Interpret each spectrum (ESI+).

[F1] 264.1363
- Tall (> 30 %): 204.1152 [C10H19ClNO+ (C2H4O2 lost)] 232.1102 [C11H19ClNO2+ (CH4O lost)]
- Medium (5–30 %): 111.0441 [C6H7O2+ (C6H16ClNO lost)] 122.0732 [C5H13ClN+ (C7H10O3 lost)] 264.1347 [C12H23ClNO3+ (precursor)]
- Short (≤ 5 %): 85.0649 105.0466 [C5H10Cl+ (C7H13NO3 lost)] 115.0755 129.0547 143.0704 186.1047 219.1743
Annotation: Ion formula probably C12H23ClNO3+. Confidence 0.60. RT = 7.2 min

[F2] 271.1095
- Tall (> 30 %): 215.0469 [C9H12O4P+ (C4H8 lost)] 271.1096 [C13H20O4P+ (precursor)]
- Medium (5–30 %): 187.0156 [C7H8O4P+ (C6H12 lost)]
- Short (≤ 5 %): 117.0699 [C9H9+ (C4H11O4P lost)] 175.0156
Annotation: Likely formula C13H19O4P ([M+H]+, ion C13H20O4P+). Confidence 0.87. RT = 7.1 min

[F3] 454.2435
- Tall (> 30 %): 95.0856 [C7H11+] 109.0649 [C7H9O+] 327.1593 [C20H23O4+ (C3H13NO4 lost)] 341.1754 [C21H25O4+ (C2H11NO4 lost)] 355.1906 [C22H27O4+ (CH9NO4 lost)] 359.1488 [C20H23O6+ (C3H13NO2 lost)] 359.1866 [C21H27O5+ (C2H9NO3 lost)] 373.1642 [C21H25O6+ (C2H11NO2 lost)] 373.2023 [C22H29O5+ (CH7NO3 lost)] 383.1859 [C23H27O5+ (H9NO3 lost)] 391.1708 391.2216 401.1570 401.1983 419.1683 419.2082 [C23H31O7+ (H2O + NH3 lost)] 437.1713 437.2218
Annotation: Composition C23H36NO8+; not identified further. Confidence 1.00. RT = 7.1 min

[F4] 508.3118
- Tall (> 30 %): 89.0598 [C4H9O2+ (piece *CCOCCO)] 121.0648 [C8H9O+ (piece *CCOc1ccccc1)] 133.0859 [C6H13O3+ (piece *CCOCCOCCO)] 165.0911 [C10H13O2+ (piece *CCOCCOc1ccccc1)]
- Medium (5–30 %): 87.0442 [C4H7O2+] 91.0543 [C7H7+] 93.0699 [C7H9+] 95.0492 [C6H7O+ (piece *Oc1ccccc1)] 147.0804 [C10H11O+] 177.1122 [C8H17O4+ (piece *CCOCCOCCOCCO)] 209.1172 [C12H17O3+ (piece *CCOCCOCCOc1ccccc1)] 491.2861 [C24H43O10+ (NH3 lost)]
- Short (≤ 5 %): 103.0543 119.0492 119.0855 131.0704 149.0962 191.1065
Annotation: Likely OCCOCCOCCOCCOCCOCCOCCOCCOCCOc1ccccc1 (C24H42O10, [M+NH4]+). Confidence 0.76. RT = 7.1 min.
Ranked candidates for C24H42O10 [M+NH4]+: 76% OCCOCCOCCOCCOCCOCCOCCOCCOCCOc1ccccc1; 24% none of these

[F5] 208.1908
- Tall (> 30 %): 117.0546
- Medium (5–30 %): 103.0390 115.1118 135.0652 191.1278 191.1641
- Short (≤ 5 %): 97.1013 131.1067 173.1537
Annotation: Likely formula C10H22O3 ([M+NH4]+, ion C10H26NO3+). Some main peaks are unassigned, so the spectrum may be mixed. RT = 7.1 min

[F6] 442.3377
- Tall (> 30 %): 117.0911 [C6H13O2+] 175.1331 [C9H19O3+]
- Medium (5–30 %): 89.0598 [C4H9O2+] 99.0441 [C5H7O2+] 99.0805 [C6H11O+] 115.0754 [C6H11O2+] 133.0860 [C6H13O3+] 233.1749 [C12H25O4+] 251.1856 [C12H27O5+ (C9H21NO3 lost)] 425.3110 [C21H45O8+ (NH3 lost)]
- Short (≤ 5 %): 81.0701 87.0443 101.0962 361.1646 379.1728 389.1965 407.1692 407.2079
Annotation: [M+NH4]+ of C21H44O8; a weak lead is PPG (7), CC(O)COC(C)COC(C)COC(C)COC(C)COC(C)COC(C)CO or something close to it. Confidence 0.57. RT = 7.2 min.
Ranked candidates for C21H44O8 [M+NH4]+: 8% PPG (7), CC(O)COC(C)COC(C)COC(C)COC(C)COC(C)COC(C)CO; 3% OCCCOCCCOCCCOCCCOCCCOCCCOCCCO; 89% none of these

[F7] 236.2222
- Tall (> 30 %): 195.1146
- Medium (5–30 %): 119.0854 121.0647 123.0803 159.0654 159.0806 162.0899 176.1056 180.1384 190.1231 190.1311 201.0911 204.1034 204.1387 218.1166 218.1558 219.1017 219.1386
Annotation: Unknown. RT = 7.1 min

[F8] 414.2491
- Tall (> 30 %): 83.0494 [C5H7O+] 95.0492 [C6H7O+] 95.0856 [C7H11+] 125.0598 [C7H9O2+] 143.0704 [C7H11O3+] 165.0912 [C10H13O2+] 183.1018 [C10H15O3+] 201.1122 [C10H17O4+] 333.1701 [C19H25O5+ (C2H11NO2 lost)] 361.1647 379.1752
- Medium (5–30 %): 109.0649 [C7H9O+] 123.0805 [C8H11O+] 214.1442 [C11H20NO3+] 301.1436 [C18H21O4+ (C3H15NO3 lost)] 319.1544 [C18H23O5+ (C3H13NO2 lost)] 351.1808 [C19H27O6+ (C2H9NO lost)] 397.1888
Annotation: Likely formula C21H35NO7 ([M+H]+, ion C21H36NO7+). Confidence 0.87. RT = 7.1 min

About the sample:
Source given for the study: environmental samples
MS platform: Q Exactive
Study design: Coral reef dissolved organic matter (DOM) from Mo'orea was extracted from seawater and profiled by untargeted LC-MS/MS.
Setting: coral reef, Mo'orea
Material: seawater DOM (PPL extract)
Method: Q Exactive LC-MS/MS, PPL extract
Data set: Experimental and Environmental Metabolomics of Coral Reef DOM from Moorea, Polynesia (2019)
